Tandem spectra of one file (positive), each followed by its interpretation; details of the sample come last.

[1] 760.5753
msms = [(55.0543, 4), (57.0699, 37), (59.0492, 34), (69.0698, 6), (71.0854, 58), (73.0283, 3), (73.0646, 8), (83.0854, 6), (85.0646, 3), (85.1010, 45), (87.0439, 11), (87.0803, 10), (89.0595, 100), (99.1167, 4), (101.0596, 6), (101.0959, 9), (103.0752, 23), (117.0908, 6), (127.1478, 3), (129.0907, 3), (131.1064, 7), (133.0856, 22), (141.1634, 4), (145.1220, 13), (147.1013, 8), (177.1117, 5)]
Likely formula C38H78O13 ([M+NH4]+, ion C38H82NO13+). It comes off at 20.5 min.
Structure candidates for C38H78O13 [M+NH4]+, most likely first: CCCCCCCCCCOCC(C)OCC(C)OCC(C)OCC(C)OCCOCCOCCOCCOCCOCCOCCOCCO (in silico) (21%); not listed (79%)
Peak formulas, by exact mass: 57.0699: C4H9+; 59.0492: C3H7O+; 69.0698: C5H9+; 71.0854: C5H11+; 73.0646: C4H9O+; 83.0854: C6H11+; 85.1010: C6H13+; 87.0439: C4H7O2+; 87.0803: C5H11O+; 89.0595: C4H9O2+; 101.0596: C5H9O2+; 101.0959: C6H13O+; 103.0752: C5H11O2+; 117.0908: C6H13O2+; 131.1064: C7H15O2+; 133.0856: C6H13O3+; 145.1220: C8H17O2+; 147.1013: C7H15O3+; 177.1117: C8H17O4+

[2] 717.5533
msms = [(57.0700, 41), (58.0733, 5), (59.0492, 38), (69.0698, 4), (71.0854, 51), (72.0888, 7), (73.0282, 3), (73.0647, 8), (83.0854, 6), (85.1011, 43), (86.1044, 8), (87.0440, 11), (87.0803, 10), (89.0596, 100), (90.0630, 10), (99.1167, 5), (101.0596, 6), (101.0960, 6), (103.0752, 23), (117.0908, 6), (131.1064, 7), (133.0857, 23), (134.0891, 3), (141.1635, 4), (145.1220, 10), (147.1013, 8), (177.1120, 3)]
Likely formula C36H74O12 ([M+NH4]+, ion C36H78NO12+). What was isolated is the M+1 isotope of that ion. It comes off at 20.6 min.

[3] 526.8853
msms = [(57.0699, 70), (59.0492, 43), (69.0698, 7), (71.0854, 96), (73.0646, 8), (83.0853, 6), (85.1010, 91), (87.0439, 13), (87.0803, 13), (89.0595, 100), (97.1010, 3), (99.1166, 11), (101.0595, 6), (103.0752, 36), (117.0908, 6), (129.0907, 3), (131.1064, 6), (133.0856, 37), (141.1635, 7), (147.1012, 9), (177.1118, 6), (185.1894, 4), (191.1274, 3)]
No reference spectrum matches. No formula scored well. By mass alone: 141.1635 C10H21+, 99.1166 C7H15+, 89.0595 C4H9O2+, 87.0439 C4H7O2+, 85.1010 C6H13+, 83.0853 C6H11+, 71.0854 C5H11+, 69.0698 C5H9+, 59.0492 C3H7O+, 57.0699 C4H9+. Commonly read as 89.0595 (polyethylene glycol unit), though other structures fit. It comes off at 20.7 min.

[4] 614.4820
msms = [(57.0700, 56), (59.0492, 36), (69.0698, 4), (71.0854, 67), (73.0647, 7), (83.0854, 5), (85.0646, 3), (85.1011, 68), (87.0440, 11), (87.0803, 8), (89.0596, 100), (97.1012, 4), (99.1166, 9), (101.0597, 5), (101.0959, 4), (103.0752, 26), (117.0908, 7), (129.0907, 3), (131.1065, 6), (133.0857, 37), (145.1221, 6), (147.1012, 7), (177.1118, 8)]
[M+NH4]+ of C31H64O10; a weak lead is CCCCCCCCCCOCC(C)OCC(C)OCC(C)OCCOCCOCCOCCOCCOCCO or something close to it. Class: Organooxygen compounds. It comes off at 20.7 min.
Structure candidates for C31H64O10 [M+NH4]+, most likely first: CCCCCCCCCCOCC(C)OCC(C)OCC(C)OCCOCCOCCOCCOCCOCCO (58%); CCCCCCCCCCCCCOCCOCCOCCOCCOCCOCCOCCOCCOCCO (6%); not listed (36%)
Peak formulas, by exact mass: 57.0700: C4H9+; 59.0492: C3H7O+; 69.0698: C5H9+; 71.0854: C5H11+; 73.0647: C4H9O+; 83.0854: C6H11+; 85.1011: C6H13+; 87.0440: C4H7O2+; 87.0803: C5H11O+; 89.0596: C4H9O2+; 99.1166: C7H15+; 101.0597: C5H9O2+; 101.0959: C6H13O+; 103.0752: C5H11O2+; 117.0908: C6H13O2+; 131.1065: C7H15O2+; 133.0857: C6H13O3+; 145.1221: C8H17O2+; 147.1012: C7H15O3+; 177.1118: C8H17O4+

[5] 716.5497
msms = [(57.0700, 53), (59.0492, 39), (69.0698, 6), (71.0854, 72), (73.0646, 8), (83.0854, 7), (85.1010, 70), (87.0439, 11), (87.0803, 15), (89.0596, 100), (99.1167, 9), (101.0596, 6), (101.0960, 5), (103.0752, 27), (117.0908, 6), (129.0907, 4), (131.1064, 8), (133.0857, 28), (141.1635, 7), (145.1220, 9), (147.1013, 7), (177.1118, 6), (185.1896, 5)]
Likely formula C36H74O12 ([M+NH4]+, ion C36H78NO12+). Class: Organooxygen compounds. It comes off at 20.7 min.
Structure candidates for C36H74O12 [M+NH4]+, most likely first: CCCCCCCCCCOCC(C)OCC(C)OCC(C)OCC(C)OCCOCCOCCOCCOCCOCCOCCO (in silico) (16%); not listed (84%)
Peak formulas, by exact mass: 57.0700: C4H9+; 59.0492: C3H7O+; 69.0698: C5H9+; 71.0854: C5H11+; 73.0646: C4H9O+; 83.0854: C6H11+; 85.1010: C6H13+; 87.0439: C4H7O2+; 87.0803: C5H11O+; 89.0596: C4H9O2+; 99.1167: C7H15+; 101.0596: C5H9O2+; 101.0960: C6H13O+; 103.0752: C5H11O2+; 117.0908: C6H13O2+; 131.1064: C7H15O2+; 133.0857: C6H13O3+; 141.1635: C10H21+; 145.1220: C8H17O2+; 147.1013: C7H15O3+; 177.1118: C8H17O4+; 185.1896: C12H25O+

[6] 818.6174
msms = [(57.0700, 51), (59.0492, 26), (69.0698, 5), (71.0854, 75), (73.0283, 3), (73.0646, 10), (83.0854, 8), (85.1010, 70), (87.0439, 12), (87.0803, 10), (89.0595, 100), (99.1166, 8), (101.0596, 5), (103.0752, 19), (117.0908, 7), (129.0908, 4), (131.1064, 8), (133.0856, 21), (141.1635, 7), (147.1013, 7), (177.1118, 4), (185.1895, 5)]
Likely formula C41H84O14 ([M+NH4]+, ion C41H88NO14+). It comes off at 20.7 min.
Structure candidates for C41H84O14 [M+NH4]+, most likely first: CCCCCCCCCCOCC(C)OCC(C)OCC(C)OCC(C)OCC(C)OCCOCCOCCOCCOCCOCCOCCOCCO (in silico) (21%); not listed (79%)
Peak formulas, by exact mass: 57.0700: C4H9+; 59.0492: C3H7O+; 69.0698: C5H9+; 71.0854: C5H11+; 73.0646: C4H9O+; 83.0854: C6H11+; 85.1010: C6H13+; 87.0439: C4H7O2+; 87.0803: C5H11O+; 89.0595: C4H9O2+; 99.1166: C7H15+; 101.0596: C5H9O2+; 103.0752: C5H11O2+; 117.0908: C6H13O2+; 131.1064: C7H15O2+; 133.0856: C6H13O3+; 141.1635: C10H21+; 147.1013: C7H15O3+; 177.1118: C8H17O4+; 185.1895: C12H25O+

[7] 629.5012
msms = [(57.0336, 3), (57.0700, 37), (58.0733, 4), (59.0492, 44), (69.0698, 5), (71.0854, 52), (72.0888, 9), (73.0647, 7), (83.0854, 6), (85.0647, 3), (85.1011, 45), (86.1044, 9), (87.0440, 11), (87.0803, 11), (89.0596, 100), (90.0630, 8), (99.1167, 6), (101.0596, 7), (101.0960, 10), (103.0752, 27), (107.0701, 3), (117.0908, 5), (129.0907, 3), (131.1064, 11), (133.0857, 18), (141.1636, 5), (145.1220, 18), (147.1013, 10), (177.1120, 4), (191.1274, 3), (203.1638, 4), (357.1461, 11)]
Likely formula C32H66O10 ([M+NH4]+, ion C32H70NO10+). Class: Organooxygen compounds. What was isolated is the M+1 isotope of that ion. It comes off at 20.7 min.

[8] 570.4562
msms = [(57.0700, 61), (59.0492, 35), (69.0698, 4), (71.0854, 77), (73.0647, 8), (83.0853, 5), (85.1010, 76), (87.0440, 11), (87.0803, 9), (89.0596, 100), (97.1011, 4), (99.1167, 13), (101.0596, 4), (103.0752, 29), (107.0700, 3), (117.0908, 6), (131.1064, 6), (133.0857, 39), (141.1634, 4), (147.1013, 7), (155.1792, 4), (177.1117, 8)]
[M+NH4]+ of C29H60O9; a weak lead is CCCCCCCCCCCCCOCCOCCOCCOCCOCCOCCOCCOCCO or something close to it. It comes off at 20.7 min.
Structure candidates for C29H60O9 [M+NH4]+, most likely first: CCCCCCCCCCCCCOCCOCCOCCOCCOCCOCCOCCOCCO (51%); CC(C)CCCCCCCCCCOCCOCCOCCOCCOCCOCCOCCOCCO (5%); CCCCCCCCCCCC(C)OCCOCCOCCOCCOCCOCCOCCOCCO (4%); not listed (40%)
Peak formulas, by exact mass: 57.0700: C4H9+; 59.0492: C3H7O+; 69.0698: C5H9+; 71.0854: C5H11+; 73.0647: C4H9O+; 83.0853: C6H11+; 85.1010: C6H13+; 87.0440: C4H7O2+; 87.0803: C5H11O+; 89.0596: C4H9O2+; 97.1011: C7H13+; 99.1167: C7H15+; 101.0596: C5H9O2+; 103.0752: C5H11O2+; 117.0908: C6H13O2+; 131.1064: C7H15O2+; 133.0857: C6H13O3+; 141.1634: C10H21+; 147.1013: C7H15O3+; 177.1117: C8H17O4+

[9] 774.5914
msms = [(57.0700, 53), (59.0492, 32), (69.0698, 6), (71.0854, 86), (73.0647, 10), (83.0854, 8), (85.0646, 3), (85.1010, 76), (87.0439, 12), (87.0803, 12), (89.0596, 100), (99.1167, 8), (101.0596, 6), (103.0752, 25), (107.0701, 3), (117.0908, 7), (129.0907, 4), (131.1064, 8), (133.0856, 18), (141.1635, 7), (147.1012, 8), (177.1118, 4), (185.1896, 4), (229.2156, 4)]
Likely formula C39H80O13 ([M+NH4]+, ion C39H84NO13+). It comes off at 20.7 min.
Structure candidates for C39H80O13 [M+NH4]+, most likely first: CCCCCCCCCCCCCCCOCCOCCOCCOCCOCCOCCOCCOCCOCCOCCOCCOCCO (8%); CCCCCCCCCCCCCOCC(C)OCC(C)OCCOCCOCCOCCOCCOCCOCCOCCOCCOCCO (in silico) (3%); CCCCCCCCCCCCOCC(C)OCC(C)OCC(C)OCCOCCOCCOCCOCCOCCOCCOCCOCCO (in silico) (3%); not listed (86%)
Peak formulas, by exact mass: 57.0700: C4H9+; 59.0492: C3H7O+; 69.0698: C5H9+; 71.0854: C5H11+; 73.0647: C4H9O+; 83.0854: C6H11+; 85.1010: C6H13+; 87.0439: C4H7O2+; 87.0803: C5H11O+; 89.0596: C4H9O2+; 99.1167: C7H15+; 101.0596: C5H9O2+; 103.0752: C5H11O2+; 117.0908: C6H13O2+; 131.1064: C7H15O2+; 133.0856: C6H13O3+; 141.1635: C10H21+; 147.1012: C7H15O3+; 185.1896: C12H25O+

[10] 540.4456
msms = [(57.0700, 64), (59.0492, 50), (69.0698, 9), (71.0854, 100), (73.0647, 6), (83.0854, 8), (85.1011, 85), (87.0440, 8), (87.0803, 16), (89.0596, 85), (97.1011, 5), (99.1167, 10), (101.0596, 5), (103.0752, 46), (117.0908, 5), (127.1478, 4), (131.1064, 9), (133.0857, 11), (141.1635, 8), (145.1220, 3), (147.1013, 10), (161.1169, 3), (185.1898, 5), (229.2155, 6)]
[M+NH4]+ of C28H58O8; a weak lead is CCCCCCCCCCCCCCOCCOCCOCCOCCOCCOCCOCCO or something close to it. Class: Organooxygen compounds. It comes off at 20.8 min.
Structure candidates for C28H58O8 [M+NH4]+, most likely first: CCCCCCCCCCCCCCOCCOCCOCCOCCOCCOCCOCCO (48%); not listed (52%)
Peak formulas, by exact mass: 57.0700: C4H9+; 59.0492: C3H7O+; 69.0698: C5H9+; 71.0854: C5H11+; 73.0647: C4H9O+; 83.0854: C6H11+; 85.1011: C6H13+; 87.0440: C4H7O2+; 87.0803: C5H11O+; 97.1011: C7H13+; 99.1167: C7H15+; 101.0596: C5H9O2+; 103.0752: C5H11O2+; 117.0908: C6H13O2+; 131.1064: C7H15O2+; 141.1635: C10H21+; 147.1013: C7H15O3+; 185.1898: C12H25O+; 229.2155: C14H29O2+

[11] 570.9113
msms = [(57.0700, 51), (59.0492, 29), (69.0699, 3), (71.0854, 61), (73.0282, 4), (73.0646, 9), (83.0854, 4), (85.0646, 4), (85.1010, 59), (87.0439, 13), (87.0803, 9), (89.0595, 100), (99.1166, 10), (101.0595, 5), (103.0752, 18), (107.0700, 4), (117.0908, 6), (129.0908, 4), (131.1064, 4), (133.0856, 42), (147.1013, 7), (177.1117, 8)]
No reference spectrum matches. No formula scored well. By mass alone: 99.1166 C7H15+, 89.0595 C4H9O2+, 87.0439 C4H7O2+, 85.1010 C6H13+, 71.0854 C5H11+, 59.0492 C3H7O+, 57.0700 C4H9+. Commonly read as 89.0595 (polyethylene glycol unit), though other structures fit. It comes off at 20.8 min.

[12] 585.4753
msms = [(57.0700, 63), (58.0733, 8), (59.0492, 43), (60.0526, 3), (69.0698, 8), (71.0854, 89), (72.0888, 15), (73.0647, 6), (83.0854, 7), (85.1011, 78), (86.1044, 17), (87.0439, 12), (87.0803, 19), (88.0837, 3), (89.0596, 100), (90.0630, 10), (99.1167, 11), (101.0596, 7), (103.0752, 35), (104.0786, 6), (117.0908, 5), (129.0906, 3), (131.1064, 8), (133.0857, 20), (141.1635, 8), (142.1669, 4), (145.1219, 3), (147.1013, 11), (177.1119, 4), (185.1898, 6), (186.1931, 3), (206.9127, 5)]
Likely formula C30H62O9 ([M+NH4]+, ion C30H66NO9+). What was isolated is the M+1 isotope of that ion. It comes off at 20.8 min.

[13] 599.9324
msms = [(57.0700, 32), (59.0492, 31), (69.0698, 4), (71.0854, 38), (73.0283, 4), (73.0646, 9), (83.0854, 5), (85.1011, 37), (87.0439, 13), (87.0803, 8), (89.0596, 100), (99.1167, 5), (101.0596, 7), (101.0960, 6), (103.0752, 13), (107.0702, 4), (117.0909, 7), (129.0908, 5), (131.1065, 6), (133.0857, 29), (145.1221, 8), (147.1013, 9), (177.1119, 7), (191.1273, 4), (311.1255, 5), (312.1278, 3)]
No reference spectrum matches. No formula scored well. By mass alone: 145.1221 C8H17O2+, 89.0596 C4H9O2+, 87.0439 C4H7O2+, 85.1011 C6H13+, 71.0854 C5H11+, 59.0492 C3H7O+, 57.0700 C4H9+. Commonly read as 89.0596 (polyethylene glycol unit), though other structures fit. It comes off at 20.8 min.

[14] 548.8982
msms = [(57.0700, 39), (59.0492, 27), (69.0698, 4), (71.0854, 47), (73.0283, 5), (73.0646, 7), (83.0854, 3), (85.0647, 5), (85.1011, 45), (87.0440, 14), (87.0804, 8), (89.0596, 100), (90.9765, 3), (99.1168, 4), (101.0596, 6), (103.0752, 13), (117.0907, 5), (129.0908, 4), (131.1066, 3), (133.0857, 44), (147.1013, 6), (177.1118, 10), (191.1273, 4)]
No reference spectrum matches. No formula scored well. By mass alone: 89.0596 C4H9O2+, 87.0440 C4H7O2+, 85.1011 C6H13+, 71.0854 C5H11+, 59.0492 C3H7O+, 57.0700 C4H9+. Commonly read as 89.0596 (polyethylene glycol unit), though other structures fit. It comes off at 20.8 min.

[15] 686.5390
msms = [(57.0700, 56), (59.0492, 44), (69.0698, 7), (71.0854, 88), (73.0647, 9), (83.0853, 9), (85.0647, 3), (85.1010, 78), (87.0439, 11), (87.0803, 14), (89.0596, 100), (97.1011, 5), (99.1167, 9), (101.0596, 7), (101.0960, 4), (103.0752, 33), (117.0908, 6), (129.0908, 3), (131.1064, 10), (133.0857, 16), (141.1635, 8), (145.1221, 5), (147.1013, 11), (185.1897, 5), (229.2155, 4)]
Likely formula C35H72O11 ([M+NH4]+, ion C35H76NO11+). Class: Organooxygen compounds. It comes off at 20.8 min.
Structure candidates for C35H72O11 [M+NH4]+, most likely first: CCCCCCCCCCOCC(C)OCC(C)OCC(C)OCC(C)OCC(C)OCCOCCOCCOCCOCCO (in silico) (20%); not listed (80%)
Peak formulas, by exact mass: 57.0700: C4H9+; 59.0492: C3H7O+; 69.0698: C5H9+; 71.0854: C5H11+; 73.0647: C4H9O+; 83.0853: C6H11+; 85.1010: C6H13+; 87.0439: C4H7O2+; 87.0803: C5H11O+; 89.0596: C4H9O2+; 97.1011: C7H13+; 99.1167: C7H15+; 101.0596: C5H9O2+; 103.0752: C5H11O2+; 117.0908: C6H13O2+; 131.1064: C7H15O2+; 133.0857: C6H13O3+; 141.1635: C10H21+; 145.1221: C8H17O2+; 147.1013: C7H15O3+; 185.1897: C12H25O+

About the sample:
Acquired on: Q Exactive HF
Preparation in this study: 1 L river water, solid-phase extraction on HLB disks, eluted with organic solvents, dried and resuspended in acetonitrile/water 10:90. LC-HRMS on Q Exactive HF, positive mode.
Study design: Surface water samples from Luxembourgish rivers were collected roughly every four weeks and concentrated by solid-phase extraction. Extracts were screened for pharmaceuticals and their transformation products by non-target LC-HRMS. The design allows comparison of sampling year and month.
Sample metadata: method: LC-HRMS Q Exactive HF, positive mode; material: river surface water; extract: solid-phase extraction (HLB disk), acetonitrile/water 10:90; setting: river, Luxembourg monitoring
Data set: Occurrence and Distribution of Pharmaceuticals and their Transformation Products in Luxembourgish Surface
